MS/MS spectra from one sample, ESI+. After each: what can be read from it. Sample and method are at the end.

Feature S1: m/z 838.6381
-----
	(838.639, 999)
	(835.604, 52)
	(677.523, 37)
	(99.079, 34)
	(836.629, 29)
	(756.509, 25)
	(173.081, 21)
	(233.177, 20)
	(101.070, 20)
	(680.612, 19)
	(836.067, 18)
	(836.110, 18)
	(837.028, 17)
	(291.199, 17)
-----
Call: Composition C46H89NNaO10+; not identified further. This ion alone may not settle the call. RT 592 s.

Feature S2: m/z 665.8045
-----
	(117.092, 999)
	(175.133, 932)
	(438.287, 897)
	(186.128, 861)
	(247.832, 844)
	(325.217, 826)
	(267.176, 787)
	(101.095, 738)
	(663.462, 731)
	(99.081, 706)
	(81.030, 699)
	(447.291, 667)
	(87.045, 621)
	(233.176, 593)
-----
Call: Reads as inorganic or metal-containing ion. A better scan would help confirm this. Estimated probability 0.65. RT 595 s.

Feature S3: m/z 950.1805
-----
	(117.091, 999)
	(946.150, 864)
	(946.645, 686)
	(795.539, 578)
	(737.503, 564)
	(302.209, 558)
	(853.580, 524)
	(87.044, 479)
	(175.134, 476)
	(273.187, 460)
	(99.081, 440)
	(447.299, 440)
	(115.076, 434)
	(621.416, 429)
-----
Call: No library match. No formula scored well. Fragments with one fitting formula: 117.091 C6H13O2+, 115.076 C6H11O2+, 99.081 C6H11O+, 87.044 C4H7O2+. RT 585 s.

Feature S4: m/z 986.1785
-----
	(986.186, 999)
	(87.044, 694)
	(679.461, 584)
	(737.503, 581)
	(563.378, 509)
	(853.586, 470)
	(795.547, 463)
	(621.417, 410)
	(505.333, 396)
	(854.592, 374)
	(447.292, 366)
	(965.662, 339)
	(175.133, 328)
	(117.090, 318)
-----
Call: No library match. No formula scored well. Fragments with one fitting formula: 87.044 C4H7O2+. RT 602 s.

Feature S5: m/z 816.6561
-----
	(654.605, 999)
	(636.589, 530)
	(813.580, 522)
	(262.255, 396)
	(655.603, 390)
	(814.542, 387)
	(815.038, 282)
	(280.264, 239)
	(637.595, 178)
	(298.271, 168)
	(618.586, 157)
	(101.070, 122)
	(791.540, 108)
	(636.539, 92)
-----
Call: Likely the lipid HexCer 40:1;O4 (C46H89NO10, [M+H]+). RT 590 s.

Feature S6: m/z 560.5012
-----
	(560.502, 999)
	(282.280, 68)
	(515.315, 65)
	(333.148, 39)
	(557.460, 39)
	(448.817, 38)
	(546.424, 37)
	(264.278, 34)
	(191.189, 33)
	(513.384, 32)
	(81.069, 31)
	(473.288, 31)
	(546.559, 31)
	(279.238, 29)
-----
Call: Composition C34H67NNaO3+; not identified further. This ion alone may not settle the call. RT 594 s.

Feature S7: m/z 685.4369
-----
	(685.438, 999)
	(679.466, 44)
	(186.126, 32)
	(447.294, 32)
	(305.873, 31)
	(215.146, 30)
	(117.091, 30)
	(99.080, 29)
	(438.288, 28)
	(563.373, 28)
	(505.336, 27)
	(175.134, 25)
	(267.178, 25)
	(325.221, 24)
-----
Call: Ion formula probably C42H63NaO4P+. This ion alone may not settle the call. RT 614 s.

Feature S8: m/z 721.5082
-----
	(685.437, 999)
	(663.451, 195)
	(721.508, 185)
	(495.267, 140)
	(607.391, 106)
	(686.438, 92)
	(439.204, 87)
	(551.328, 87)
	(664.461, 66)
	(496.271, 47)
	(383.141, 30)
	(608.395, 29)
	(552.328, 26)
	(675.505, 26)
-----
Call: Ion formula probably C44H70N2O4P+. This ion alone may not settle the call. Much of the strong signal is not assigned to this ion. RT 615 s.

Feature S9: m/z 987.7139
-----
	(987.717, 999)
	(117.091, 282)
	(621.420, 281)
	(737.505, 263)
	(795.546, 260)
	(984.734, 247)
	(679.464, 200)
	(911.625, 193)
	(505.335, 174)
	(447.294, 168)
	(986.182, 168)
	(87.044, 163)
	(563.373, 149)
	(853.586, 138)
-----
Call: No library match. No formula scored well. Fragments with one fitting formula: 117.091 C6H13O2+, 87.044 C4H7O2+. RT 596 s.

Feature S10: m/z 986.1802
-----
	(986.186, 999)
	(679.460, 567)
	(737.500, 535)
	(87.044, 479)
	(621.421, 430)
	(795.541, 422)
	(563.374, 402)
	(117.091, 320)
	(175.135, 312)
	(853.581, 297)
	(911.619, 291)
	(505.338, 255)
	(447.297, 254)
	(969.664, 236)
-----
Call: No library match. No formula scored well. Fragments with one fitting formula: 117.091 C6H13O2+, 87.044 C4H7O2+. RT 601 s.

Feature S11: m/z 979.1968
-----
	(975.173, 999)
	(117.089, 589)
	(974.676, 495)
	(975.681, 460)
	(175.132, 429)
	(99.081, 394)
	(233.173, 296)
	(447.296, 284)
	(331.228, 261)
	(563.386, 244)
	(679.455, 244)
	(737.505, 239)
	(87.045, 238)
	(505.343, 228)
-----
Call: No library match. No formula scored well. Fragments with one fitting formula: 99.081 C6H11O+, 87.045 C4H7O2+. RT 598 s.

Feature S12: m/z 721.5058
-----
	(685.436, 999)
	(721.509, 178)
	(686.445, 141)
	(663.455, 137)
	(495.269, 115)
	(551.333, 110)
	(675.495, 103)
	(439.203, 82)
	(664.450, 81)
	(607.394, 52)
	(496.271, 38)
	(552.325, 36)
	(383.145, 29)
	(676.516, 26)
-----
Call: Ion formula probably C44H70N2O4P+. This ion alone may not settle the call. Much of the strong signal is not assigned to this ion. RT 614 s.

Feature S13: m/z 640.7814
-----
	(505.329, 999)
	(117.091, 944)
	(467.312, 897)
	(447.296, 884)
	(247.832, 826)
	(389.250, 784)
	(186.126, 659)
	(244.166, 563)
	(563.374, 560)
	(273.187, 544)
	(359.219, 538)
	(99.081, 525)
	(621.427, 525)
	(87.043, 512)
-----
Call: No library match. No formula scored well. Fragments with one fitting formula: 117.091 C6H13O2+, 99.081 C6H11O+. RT 585 s.

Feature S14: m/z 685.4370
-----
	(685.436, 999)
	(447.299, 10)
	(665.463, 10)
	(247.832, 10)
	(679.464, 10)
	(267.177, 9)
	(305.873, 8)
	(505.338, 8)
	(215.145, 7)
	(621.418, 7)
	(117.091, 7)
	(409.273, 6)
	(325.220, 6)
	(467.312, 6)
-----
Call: Ion formula probably C42H63NaO4P+. This ion alone may not settle the call. RT 616 s.

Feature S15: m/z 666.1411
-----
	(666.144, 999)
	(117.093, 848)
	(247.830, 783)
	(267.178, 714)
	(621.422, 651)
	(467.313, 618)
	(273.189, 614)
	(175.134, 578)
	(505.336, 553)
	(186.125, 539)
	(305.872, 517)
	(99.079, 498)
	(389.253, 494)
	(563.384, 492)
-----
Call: Reads as inorganic or metal-containing ion. A better scan would help confirm this. Estimated probability 0.78. RT 597 s.

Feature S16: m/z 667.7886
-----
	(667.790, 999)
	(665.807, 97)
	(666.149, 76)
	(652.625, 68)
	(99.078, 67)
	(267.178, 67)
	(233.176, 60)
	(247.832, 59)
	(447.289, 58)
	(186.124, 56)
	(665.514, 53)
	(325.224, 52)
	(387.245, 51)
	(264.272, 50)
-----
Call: Reads as inorganic or metal-containing ion. A better scan would help confirm this. Estimated probability 0.69. RT 594 s.

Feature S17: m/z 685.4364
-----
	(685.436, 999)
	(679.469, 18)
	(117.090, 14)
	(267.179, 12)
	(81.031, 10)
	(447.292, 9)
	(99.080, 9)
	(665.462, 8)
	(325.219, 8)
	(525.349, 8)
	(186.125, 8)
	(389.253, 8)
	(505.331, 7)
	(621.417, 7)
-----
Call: Ion formula probably C42H63NaO4P+. This ion alone may not settle the call. RT 615 s.

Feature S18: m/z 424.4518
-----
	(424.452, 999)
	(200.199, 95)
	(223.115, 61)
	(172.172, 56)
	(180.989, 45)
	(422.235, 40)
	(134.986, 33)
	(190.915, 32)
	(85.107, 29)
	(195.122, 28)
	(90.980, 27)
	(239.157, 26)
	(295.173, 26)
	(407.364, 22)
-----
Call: Ion formula probably C28H58NO+. A better scan would help confirm this. RT 596 s.

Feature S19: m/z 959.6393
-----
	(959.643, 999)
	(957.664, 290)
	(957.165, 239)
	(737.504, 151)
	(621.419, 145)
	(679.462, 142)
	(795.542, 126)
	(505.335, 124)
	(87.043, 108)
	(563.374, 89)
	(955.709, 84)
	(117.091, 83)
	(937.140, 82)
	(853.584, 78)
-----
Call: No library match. No formula scored well. RT 589 s.

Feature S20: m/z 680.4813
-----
	(663.452, 999) "C42H64O4P+ loss of NH3"
	(495.266, 684) "C30H40O4P+ loss of C12H27N"
	(664.458, 461)
	(551.329, 456) "C34H48O4P+ loss of C8H19N"
	(439.204, 448) "C26H32O4P+"
	(607.393, 435) "C38H56O4P+ loss of C4H11N"
	(552.334, 245)
	(383.141, 207) "C22H24O4P+"
	(496.268, 184)
	(608.392, 169)
	(327.080, 162)
	(440.208, 152)
	(677.409, 148)
	(505.332, 146)
-----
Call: [M+NH4]+ of C42H63O4P, probably Tris(2,4-di-tert-butylphenyl)phosphate, CC(C)(C)c1ccc(OP(=O)(Oc2ccc(C(C)(C)C)cc2C(C)(C)C)Oc2ccc(C(C)(C)C)cc2C(C)(C)C)c(C(C)(C)C)c1. Likely class: Organic phosphoric acids and derivatives. Estimated probability 0.76. RT 615 s.
Chance of each structure for C42H63O4P [M+NH4]+: Tris(2,4-di-tert-butylphenyl)phosphate, CC(C)(C)c1ccc(OP(=O)(Oc2ccc(C(C)(C)C)cc2C(C)(C)C)Oc2ccc(C(C)(C)C)cc2C(C)(C)C)c(C(C)(C)C)c1, p=76%; none of these, p=24%

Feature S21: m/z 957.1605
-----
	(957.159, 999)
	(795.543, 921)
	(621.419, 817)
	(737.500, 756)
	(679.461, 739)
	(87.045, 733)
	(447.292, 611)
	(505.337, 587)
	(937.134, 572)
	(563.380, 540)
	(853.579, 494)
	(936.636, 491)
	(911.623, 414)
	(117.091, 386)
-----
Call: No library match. No formula scored well. Fragments with one fitting formula: 117.091 C6H13O2+, 87.045 C4H7O2+. RT 590 s.

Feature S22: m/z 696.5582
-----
	(416.315, 999) "C26H42NO3+"
	(417.320, 273)
	(341.286, 252)
	(323.276, 162)
	(413.274, 101)
	(177.130, 90)
	(76.038, 71) "C2H6NO2+"
	(227.184, 65)
	(135.117, 63) "C10H15+"
	(149.134, 61)
	(213.164, 60) "C16H21+"
	(324.277, 60)
	(342.289, 60)
	(693.556, 46)
-----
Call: Ion formula probably C44H74NO5+. A better scan would help confirm this. Estimated probability 0.86. RT 587 s.
Chance of each structure for C44H73NO5 [M+H]+: CCCCCC=CCC=CCCCCCCCC(=O)OC1CCC2(C)C(CCC3C2CCC2(C)C(C(C)CCC(=O)NCC(=O)O)CCC32)C1, p=17%; none of these, p=83%

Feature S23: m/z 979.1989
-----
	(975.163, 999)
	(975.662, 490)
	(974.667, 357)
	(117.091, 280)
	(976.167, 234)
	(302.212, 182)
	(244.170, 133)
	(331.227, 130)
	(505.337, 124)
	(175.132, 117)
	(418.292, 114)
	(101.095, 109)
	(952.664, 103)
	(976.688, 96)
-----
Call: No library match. No formula scored well. Fragments with one fitting formula: 117.091 C6H13O2+. RT 596 s.

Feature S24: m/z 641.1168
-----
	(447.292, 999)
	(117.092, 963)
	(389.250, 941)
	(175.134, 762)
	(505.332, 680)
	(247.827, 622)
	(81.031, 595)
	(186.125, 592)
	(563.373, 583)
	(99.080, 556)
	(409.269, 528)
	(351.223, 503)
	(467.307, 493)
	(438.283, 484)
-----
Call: Ion formula probably C30H25O16+. A better scan would help confirm this. Much of the strong signal is not assigned to this ion. RT 587 s.

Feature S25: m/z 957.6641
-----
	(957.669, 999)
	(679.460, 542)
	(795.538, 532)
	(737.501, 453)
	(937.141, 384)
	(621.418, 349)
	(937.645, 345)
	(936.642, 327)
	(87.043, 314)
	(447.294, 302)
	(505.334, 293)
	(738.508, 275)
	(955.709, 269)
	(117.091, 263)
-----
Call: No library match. No formula scored well. Fragments with one fitting formula: 117.091 C6H13O2+. RT 591 s.

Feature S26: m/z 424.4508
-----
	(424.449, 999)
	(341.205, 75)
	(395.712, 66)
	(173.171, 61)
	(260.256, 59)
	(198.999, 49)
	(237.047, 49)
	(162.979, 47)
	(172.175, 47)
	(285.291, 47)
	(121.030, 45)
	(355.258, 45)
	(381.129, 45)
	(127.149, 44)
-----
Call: Ion formula probably C28H58NO+. A better scan would help confirm this. RT 597 s.

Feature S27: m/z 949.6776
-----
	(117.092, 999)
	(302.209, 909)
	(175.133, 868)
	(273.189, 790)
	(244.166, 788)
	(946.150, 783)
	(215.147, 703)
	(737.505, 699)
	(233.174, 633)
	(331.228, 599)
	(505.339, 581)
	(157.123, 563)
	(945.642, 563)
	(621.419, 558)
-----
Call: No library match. No formula scored well. Fragments with one fitting formula: 157.123 C9H17O2+, 117.092 C6H13O2+. RT 587 s.

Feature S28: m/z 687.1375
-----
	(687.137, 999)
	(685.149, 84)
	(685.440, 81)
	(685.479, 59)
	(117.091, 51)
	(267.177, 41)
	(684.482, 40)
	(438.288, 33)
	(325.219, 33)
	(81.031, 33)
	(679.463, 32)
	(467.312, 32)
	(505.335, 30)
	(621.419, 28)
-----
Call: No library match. No formula scored well. Fragments with one fitting formula: 117.091 C6H13O2+. RT 612 s.

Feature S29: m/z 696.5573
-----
	(416.317, 999) "C26H42NO3+"
	(417.319, 296)
	(341.282, 134)
	(323.272, 70)
	(401.228, 50)
	(324.278, 49)
	(161.132, 40) "C12H17+"
	(693.594, 39)
	(342.280, 37)
	(147.116, 36)
	(694.592, 33)
	(133.102, 31)
	(76.039, 31)
	(693.549, 31)
-----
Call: Ion formula probably C44H74NO5+. A better scan would help confirm this. Estimated probability 0.87. RT 588 s.
Chance of each structure for C44H73NO5 [M+H]+: CCCCCC=CCC=CCCCCCCCC(=O)OC1CCC2(C)C(CCC3C2CCC2(C)C(C(C)CCC(=O)NCC(=O)O)CCC32)C1, p=17%; none of these, p=83%

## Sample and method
Organism or sample type: Homo sapiens
Acquired on: maXis
Run details: material: feces
Dataset: Danone fermentation study
Keywords: fecal, fermentation, fermented foods
